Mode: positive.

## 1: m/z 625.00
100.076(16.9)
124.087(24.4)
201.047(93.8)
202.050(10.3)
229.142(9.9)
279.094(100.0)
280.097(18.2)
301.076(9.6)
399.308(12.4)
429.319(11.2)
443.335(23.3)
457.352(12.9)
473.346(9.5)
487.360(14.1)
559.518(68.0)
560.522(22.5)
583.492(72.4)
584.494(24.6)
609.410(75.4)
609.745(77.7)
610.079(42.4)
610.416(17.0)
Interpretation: Reads as siloxane background ion. This scan alone may not settle the call. Eluted at 889 s.

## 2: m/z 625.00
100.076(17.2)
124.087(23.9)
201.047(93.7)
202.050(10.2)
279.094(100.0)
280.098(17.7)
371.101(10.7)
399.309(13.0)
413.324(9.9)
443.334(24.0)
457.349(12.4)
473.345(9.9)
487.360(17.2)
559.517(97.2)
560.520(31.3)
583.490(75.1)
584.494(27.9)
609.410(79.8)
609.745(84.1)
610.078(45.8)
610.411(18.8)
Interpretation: Reads as siloxane background ion. This scan alone may not settle the call. Eluted at 888 s.

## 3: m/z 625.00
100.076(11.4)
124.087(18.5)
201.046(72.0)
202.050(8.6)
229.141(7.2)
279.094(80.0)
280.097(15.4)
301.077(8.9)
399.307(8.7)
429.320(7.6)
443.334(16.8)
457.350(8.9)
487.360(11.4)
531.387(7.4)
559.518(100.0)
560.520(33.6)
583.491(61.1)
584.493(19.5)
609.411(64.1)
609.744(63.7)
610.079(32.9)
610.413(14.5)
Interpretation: Reads as siloxane background ion. This scan alone may not settle the call. Eluted at 888 s.

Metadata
Source given for the study: cover crops
Preparation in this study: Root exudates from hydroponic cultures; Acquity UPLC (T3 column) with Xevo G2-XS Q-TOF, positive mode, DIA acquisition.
Sample: setting: hydroponic; method: UPLC T3 column, positive mode, Q-TOF DIA; material: root exudate
Project: CoverCrop RootExudates LCMS/MS DIA
MassIVE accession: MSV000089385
